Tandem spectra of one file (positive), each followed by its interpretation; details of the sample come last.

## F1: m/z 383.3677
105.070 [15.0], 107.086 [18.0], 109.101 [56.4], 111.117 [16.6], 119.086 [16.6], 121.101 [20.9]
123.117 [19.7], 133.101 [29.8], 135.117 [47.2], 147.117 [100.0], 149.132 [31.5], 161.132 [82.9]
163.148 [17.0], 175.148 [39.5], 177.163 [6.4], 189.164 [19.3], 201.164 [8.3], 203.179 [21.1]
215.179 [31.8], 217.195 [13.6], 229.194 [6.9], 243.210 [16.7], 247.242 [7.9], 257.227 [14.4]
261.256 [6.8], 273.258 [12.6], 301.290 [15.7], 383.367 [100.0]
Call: By mass alone: 163.148 C12H19+, 161.132 C12H17+, 149.132 C11H17+, 147.117 C11H15+, 135.117 C10H15+, 133.101 C10H13+, 123.117 C9H15+, 119.086 C9H11+, 111.117 C8H15+, 109.101 C8H13+, 107.086 C8H11+, 105.070 C8H9+. Observed at 520 s.

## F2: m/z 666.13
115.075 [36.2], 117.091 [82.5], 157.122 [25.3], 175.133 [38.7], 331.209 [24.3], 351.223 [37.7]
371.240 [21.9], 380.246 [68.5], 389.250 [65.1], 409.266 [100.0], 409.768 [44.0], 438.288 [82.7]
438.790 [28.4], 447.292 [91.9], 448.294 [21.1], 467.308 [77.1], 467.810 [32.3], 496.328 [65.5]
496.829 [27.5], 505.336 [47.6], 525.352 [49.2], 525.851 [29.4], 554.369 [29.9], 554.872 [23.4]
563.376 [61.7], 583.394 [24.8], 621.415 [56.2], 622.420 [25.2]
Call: By mass alone: 157.122 C9H17O2+, 117.091 C6H13O2+, 115.075 C6H11O2+. Observed at 521 s.

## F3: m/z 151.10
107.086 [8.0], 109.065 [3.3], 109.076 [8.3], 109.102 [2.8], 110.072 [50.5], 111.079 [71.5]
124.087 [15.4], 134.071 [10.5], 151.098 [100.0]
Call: By mass alone: 109.076 C6H9N2+, 107.086 C8H11+. Observed at 524 s.

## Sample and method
Organisms in the study include: Homo sapiens, Felis catus
Instrument: qExactive
Sample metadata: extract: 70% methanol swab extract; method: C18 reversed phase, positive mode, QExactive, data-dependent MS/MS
Project: Fermentation Festival Samples GNPS
Keywords: Fermentation
